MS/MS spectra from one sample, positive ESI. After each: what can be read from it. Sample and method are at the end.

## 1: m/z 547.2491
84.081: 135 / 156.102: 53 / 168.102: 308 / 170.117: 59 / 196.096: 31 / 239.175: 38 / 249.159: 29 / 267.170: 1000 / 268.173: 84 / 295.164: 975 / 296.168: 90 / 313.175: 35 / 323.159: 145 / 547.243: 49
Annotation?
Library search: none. Tentative formulas, best first: C25H43N2O7S2+ 0.30. Low-mass fragments fit 170.117 C9H16NO2+, 156.102 C8H14NO2+, 84.081 C5H10N+. Retention 237 s.

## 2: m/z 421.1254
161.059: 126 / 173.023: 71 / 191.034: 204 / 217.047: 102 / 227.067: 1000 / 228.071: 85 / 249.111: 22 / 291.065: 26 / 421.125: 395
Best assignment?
Ion formula probably C22H22NaO7+. Retention 239 s.
Peak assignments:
161.059 = C10H9O2+
191.034 = C10H7O4+
217.047 = C10H10NaO4+
227.067 = C12H12NaO3+
421.125 = C22H22NaO7+ (precursor)

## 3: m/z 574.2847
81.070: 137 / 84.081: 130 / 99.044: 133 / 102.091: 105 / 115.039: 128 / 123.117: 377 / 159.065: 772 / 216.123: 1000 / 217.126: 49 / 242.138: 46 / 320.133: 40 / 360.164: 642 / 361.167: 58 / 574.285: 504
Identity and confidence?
Ion formula probably C27H44NO12+. Retention 239 s.
Peak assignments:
81.070 = C6H9+
84.081 = C5H10N+
99.044 = C5H7O2+
102.091 = C5H12NO+
115.039 = C5H7O3+
123.117 = C9H15+
159.065 = C7H11O4+
216.123 = C10H18NO4+
242.138 = C12H20NO4+
360.164 = C16H26NO8+
574.285 = C27H44NO12+ (precursor)

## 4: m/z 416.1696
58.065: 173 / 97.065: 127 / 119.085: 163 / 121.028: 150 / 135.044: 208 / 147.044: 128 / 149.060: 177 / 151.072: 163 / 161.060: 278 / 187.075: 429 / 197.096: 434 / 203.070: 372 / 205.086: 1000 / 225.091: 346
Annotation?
Likely formula C22H25NO7 ([M+H]+, ion C22H26NO7+). Retention 240 s.
Peak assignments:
58.065 = C3H8N+
97.065 = C6H9O+
119.085 = C9H11+
121.028 = C7H5O2+
135.044 = C8H7O2+
147.044 = C9H7O2+
149.060 = C9H9O2+
161.060 = C10H9O2+
187.075 = C12H11O2+
197.096 = C14H13O+
203.070 = C12H11O3+
205.086 = C12H13O3+
225.091 = C15H13O2+

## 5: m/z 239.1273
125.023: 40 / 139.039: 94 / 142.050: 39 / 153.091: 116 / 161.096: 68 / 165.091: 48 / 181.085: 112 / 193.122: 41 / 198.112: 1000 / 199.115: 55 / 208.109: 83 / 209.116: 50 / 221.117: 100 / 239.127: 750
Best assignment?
Likely formula C13H18O4 ([M+H]+, ion C13H19O4+). Retention 242 s.

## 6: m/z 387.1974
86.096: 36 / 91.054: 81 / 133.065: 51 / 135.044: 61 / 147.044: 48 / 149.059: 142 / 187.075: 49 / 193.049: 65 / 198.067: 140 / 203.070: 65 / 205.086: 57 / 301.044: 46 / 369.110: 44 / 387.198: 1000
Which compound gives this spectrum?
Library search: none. No formula scored well. Low-mass fragments fit 91.054 C7H7+, 86.096 C5H12N+. Possible markers: 91.054 (benzyl or tropylium), 86.096 (leucine or isoleucine immonium). Retention 242 s.

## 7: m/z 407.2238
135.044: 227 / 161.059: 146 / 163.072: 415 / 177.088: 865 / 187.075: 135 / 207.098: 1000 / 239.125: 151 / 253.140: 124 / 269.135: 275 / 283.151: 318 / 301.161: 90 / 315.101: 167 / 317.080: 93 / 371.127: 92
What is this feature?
Likely formula C15H30N6O7 ([M+H]+, ion C15H31N6O7+). Retention 242 s.
Peak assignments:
135.044 = C8H7O2+
161.059 = C10H9O2+
163.072 = C6H7N6+
177.088 = C7H9N6+
207.098 = C8H11N6O+
301.161 = C11H21N6O4+
Possible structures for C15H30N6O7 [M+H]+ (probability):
COCOCN(COC)c1nc(N(CO)COC)nc(N(COC)COC)n1, p=49%
other, p=51%

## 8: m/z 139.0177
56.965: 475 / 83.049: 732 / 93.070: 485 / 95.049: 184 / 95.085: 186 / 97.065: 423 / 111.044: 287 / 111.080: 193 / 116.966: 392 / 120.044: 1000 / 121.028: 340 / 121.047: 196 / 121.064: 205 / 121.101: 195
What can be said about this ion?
Likely calcium adduct ion: CaC4H7N2O+. A better scan would help confirm this. Retention 243 s.

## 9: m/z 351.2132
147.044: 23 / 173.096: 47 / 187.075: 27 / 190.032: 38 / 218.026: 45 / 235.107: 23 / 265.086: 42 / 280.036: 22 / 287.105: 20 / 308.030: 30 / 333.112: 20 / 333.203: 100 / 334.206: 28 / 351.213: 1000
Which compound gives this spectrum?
Composition C18H32NaO5+; not identified further. A better scan would help confirm this. Retention 246 s.

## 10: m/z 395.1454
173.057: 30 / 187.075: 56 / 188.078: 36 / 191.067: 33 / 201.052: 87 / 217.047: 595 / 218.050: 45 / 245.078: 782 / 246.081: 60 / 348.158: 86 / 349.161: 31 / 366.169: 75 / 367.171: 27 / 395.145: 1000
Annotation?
Ion formula probably C21H24NaO6+. Retention 247 s.
Peak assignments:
187.075 = C12H11O2+
191.067 = C9H12NaO3+
201.052 = C10H10NaO3+
217.047 = C10H10NaO4+
245.078 = C12H14NaO4+
395.145 = C21H24NaO6+ (precursor)

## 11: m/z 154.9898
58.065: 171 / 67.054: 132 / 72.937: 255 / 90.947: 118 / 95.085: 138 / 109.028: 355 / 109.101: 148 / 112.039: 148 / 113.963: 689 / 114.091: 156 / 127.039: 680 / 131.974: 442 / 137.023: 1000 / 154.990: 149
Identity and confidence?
Likely iron adduct ion: FeC4H7N2O+. Retention 248 s.

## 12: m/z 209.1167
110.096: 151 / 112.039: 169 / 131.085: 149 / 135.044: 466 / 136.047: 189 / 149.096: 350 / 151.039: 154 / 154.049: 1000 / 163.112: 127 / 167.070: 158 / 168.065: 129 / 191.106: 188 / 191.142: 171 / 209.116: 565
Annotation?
Composition C12H17O3+; not identified further. Retention 249 s.
Peak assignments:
131.085 = C10H11+ (C2H6O3 lost)
135.044 = C8H7O2+ (C4H10O lost)
149.096 = C10H13O+ (C2H4O2 lost)
151.039 = C8H7O3+ (C4H10 lost)
163.112 = C11H15O+ (CH2O2 lost)
167.070 = C9H11O3+ (C3H6 lost)
191.106 = C12H15O2+ (H2O lost)
209.116 = C12H17O3+ (precursor)
Possible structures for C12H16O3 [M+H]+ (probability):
Oudenone, CCCC1CCC(=C2C(=O)CCC2=O)O1, p=14%
2-[4-oxo-5-[(Z)-pent-2-enyl]cyclopent-2-en-1-yl]acetic acid, CCC=CCC1C(=O)C=CC1CC(=O)O, p=9%
other, p=77%

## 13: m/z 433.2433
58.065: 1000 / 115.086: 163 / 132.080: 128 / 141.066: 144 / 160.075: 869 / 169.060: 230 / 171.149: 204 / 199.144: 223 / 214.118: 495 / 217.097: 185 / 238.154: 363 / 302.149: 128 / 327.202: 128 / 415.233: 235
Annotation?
Tentatively CC(C)CC1NC(=O)C(C)N(C)C(=O)CNC(=O)C(C(O)c2ccccc2)N(C)C1=O or a related isomer (C22H32N4O5, [M+H]+). Class: Carboxylic acids and derivatives. Retention 249 s.
Peak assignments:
58.065 = C3H8N+
115.086 = C5H11N2O+
132.080 = C9H10N+
141.066 = C6H9N2O2+
160.075 = C10H10NO+
169.060 = C7H9N2O3+
171.149 = C9H19N2O+
199.144 = C10H19N2O2+
214.118 = C9H16N3O3+
217.097 = C12H13N2O2+
238.154 = C12H20N3O2+
302.149 = C16H20N3O3+
327.202 = C15H27N4O4+
415.233 = C22H31N4O4+ (H2O lost)
Possible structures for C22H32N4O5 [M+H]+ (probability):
CC(C)CC1NC(=O)C(C)N(C)C(=O)CNC(=O)C(C(O)c2ccccc2)N(C)C1=O, p=66%
other, p=34%

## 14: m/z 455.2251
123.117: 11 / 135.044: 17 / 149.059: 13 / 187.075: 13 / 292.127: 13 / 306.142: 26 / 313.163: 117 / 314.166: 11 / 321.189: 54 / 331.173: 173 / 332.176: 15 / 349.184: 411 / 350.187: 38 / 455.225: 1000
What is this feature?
Tentatively CC(C)CC1NC(=O)C(C)N(C)C(=O)CNC(=O)C(C(O)c2ccccc2)N(C)C1=O or a related isomer (C22H32N4O5, [M+Na]+). Retention 249 s.
Peak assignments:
135.044 = C8H7O2+
306.142 = C13H21N3NaO4+
313.163 = C15H22N4NaO2+
321.189 = C14H26N4NaO3+
331.173 = C15H24N4NaO3+
349.184 = C15H26N4NaO4+
455.225 = C22H32N4NaO5+ (precursor)
Possible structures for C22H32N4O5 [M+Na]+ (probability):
CC(C)CC1NC(=O)C(C)N(C)C(=O)CNC(=O)C(C(O)c2ccccc2)N(C)C1=O, p=51%
other, p=49%

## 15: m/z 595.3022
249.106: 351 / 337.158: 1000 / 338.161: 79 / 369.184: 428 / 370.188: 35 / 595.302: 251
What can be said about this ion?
Ion formula probably C36H44NaO6+. This ion alone may not settle the call. Retention 251 s.
Peak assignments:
337.158 = C25H21O+
369.184 = C26H25O2+
595.302 = C36H44NaO6+ (precursor)

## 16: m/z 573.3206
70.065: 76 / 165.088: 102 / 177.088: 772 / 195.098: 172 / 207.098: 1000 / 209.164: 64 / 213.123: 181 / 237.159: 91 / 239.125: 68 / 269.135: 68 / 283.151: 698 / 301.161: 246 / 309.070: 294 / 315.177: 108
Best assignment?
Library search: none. No formula scored well. Low-mass fragments fit 70.065 C4H8N+. Retention 252 s.

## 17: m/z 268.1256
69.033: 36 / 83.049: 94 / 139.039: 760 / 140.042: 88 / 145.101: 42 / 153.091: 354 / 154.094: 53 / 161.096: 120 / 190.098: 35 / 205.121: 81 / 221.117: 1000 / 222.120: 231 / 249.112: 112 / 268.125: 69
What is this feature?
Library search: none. No formula scored well. Low-mass fragments fit 83.049 C5H7O+. Retention 252 s.

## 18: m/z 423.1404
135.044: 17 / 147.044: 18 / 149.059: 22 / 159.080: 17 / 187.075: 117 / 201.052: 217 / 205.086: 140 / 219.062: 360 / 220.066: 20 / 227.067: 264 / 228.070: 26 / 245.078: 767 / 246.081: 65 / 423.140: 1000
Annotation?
Ion formula probably C22H24NaO7+. Retention 254 s.
Peak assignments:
187.075 = C12H11O2+
201.052 = C10H10NaO3+
205.086 = C12H13O3+
219.062 = C10H12NaO4+
227.067 = C12H12NaO3+
245.078 = C12H14NaO4+
423.140 = C22H24NaO7+ (precursor)
Possible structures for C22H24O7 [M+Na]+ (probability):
Brevipolide H, COc1ccc(C=CC(=O)OC(C)C(=O)C2CC2C(O)C2CC=CC(=O)O2)cc1, p=16%
other, p=84%

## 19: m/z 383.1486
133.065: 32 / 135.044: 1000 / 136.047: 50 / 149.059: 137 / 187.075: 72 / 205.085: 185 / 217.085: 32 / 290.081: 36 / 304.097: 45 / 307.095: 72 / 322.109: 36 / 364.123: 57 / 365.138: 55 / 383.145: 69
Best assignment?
Ion formula probably C22H23O6+. Retention 254 s.
Peak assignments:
135.044 = C8H7O2+
149.059 = C9H9O2+
187.075 = C12H11O2+
205.085 = C12H13O3+
307.095 = C19H15O4+ (C3H8O2 lost)
365.138 = C22H21O5+ (H2O lost)
383.145 = C22H23O6+ (precursor)

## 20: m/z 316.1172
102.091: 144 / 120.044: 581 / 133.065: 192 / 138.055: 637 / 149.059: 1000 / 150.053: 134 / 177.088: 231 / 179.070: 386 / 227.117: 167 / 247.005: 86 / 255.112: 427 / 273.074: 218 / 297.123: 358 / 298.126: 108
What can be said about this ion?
Ion formula probably C17H18NO5+. Retention 255 s.
Peak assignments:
102.091 = C5H12NO+
120.044 = C7H6NO+
133.065 = C9H9O+
138.055 = C7H8NO2+
149.059 = C9H9O2+
179.070 = C10H11O3+

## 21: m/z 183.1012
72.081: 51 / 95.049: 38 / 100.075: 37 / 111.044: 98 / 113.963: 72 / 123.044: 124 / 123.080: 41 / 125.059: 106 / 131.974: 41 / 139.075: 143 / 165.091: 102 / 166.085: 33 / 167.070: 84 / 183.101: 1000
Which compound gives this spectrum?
Likely formula C10H14O3 ([M+H]+, ion C10H15O3+). Retention 255 s.
Peak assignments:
95.049 = C6H7O+ (C4H8O2 lost)
111.044 = C6H7O2+ (C4H8O lost)
123.044 = C7H7O2+ (C3H8O lost)
123.080 = C8H11O+ (C2H4O2 lost)
125.059 = C7H9O2+ (C3H6O lost)
139.075 = C8H11O2+ (C2H4O lost)
165.091 = C10H13O2+ (H2O lost)
167.070 = C9H11O3+ (CH4 lost)
183.101 = C10H15O3+ (precursor)

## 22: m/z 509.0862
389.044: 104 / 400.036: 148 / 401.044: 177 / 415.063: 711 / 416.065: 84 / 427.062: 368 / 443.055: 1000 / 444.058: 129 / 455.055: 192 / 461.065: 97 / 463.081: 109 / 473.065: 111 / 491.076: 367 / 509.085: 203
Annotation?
Likely iron adduct ion: FeC17H29N2O10S+. Retention 256 s.

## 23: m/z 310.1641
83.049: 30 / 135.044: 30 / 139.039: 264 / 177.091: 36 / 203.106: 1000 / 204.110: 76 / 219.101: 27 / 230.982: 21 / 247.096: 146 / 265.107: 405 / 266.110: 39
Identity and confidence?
Likely formula C16H20O5 ([M+NH4]+, ion C16H24NO5+). Retention 256 s.
Peak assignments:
139.039 = C7H7O3+
203.106 = C13H15O2+
247.096 = C14H15O4+ (C2H9NO lost)
265.107 = C14H17O5+ (C2H7N lost)

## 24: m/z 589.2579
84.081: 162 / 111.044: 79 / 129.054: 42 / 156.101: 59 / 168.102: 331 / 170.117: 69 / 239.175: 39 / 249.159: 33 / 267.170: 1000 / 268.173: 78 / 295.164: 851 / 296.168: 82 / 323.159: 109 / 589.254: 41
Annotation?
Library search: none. Tentative formulas, best first: C30H41N2O8S+ 0.10. Low-mass fragments fit 170.117 C9H16NO2+, 156.101 C8H14NO2+, 111.044 C6H7O2+, 84.081 C5H10N+. Possible markers: 84.081 (lysine or pipecolate immonium). Retention 256 s.

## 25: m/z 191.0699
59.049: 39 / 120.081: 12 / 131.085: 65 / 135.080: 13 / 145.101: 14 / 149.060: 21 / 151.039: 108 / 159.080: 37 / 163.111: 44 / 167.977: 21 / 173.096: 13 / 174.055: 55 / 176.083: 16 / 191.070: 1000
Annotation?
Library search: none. No formula scored well. Mass differences fit C2H2O to 149.060. Low-mass fragments fit 135.080 C9H11O+, 131.085 C10H11+, 59.049 C3H7O+. Retention 257 s.

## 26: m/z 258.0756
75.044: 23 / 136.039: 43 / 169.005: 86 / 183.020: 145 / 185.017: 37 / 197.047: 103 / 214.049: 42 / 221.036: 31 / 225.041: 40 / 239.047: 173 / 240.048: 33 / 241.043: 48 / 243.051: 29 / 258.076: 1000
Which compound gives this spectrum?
Ion formula probably C14H12NO4+. A better scan would help confirm this. Retention 257 s.

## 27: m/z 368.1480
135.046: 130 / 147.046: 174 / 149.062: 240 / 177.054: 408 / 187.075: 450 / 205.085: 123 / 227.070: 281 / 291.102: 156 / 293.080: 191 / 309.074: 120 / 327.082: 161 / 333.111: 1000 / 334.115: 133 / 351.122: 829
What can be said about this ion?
Ion formula probably C21H22NO5+. Retention 258 s.
Peak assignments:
177.054 = C10H9O3+
187.075 = C12H11O2+
205.085 = C12H13O3+
227.070 = C14H11O3+
291.102 = C19H15O3+ (C2H7NO2 lost)
293.080 = C18H13O4+ (C3H9NO lost)
309.074 = C18H13O5+ (C3H9N lost)
333.111 = C21H17O4+ (H2O + NH3 lost)
351.122 = C21H19O5+ (NH3 lost)

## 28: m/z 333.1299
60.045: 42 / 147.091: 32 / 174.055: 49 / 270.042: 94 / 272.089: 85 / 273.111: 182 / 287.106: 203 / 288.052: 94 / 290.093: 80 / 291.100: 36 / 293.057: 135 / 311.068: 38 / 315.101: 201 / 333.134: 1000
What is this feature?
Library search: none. No formula scored well. Low-mass fragments fit 147.091 C9H11N2+, 60.045 C2H6NO+. Retention 259 s.

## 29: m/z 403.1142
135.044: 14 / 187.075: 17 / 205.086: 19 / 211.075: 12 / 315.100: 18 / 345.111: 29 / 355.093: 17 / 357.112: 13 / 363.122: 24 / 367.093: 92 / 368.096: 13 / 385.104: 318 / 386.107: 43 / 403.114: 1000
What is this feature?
Ion formula probably C19H24KO7+. This ion alone may not settle the call. Retention 259 s.
Peak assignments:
135.044 = C8H7O2+
187.075 = C12H11O2+
205.086 = C12H13O3+
355.093 = C18H20KO5+ (CH4O2 lost)
367.093 = C19H20KO5+ (2 H2O lost)
385.104 = C19H22KO6+ (H2O lost)
403.114 = C19H24KO7+ (precursor)

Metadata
Species: Alternaria
Mass spectrometer: Q Exactive
Time: 3 weeks
Material: fungal culture extract
Method: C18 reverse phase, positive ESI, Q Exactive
Extract: ethyl acetate
Project: Chemical and Genetic Fungal Diversity
Keywords: LCMS, ALTERNARIA
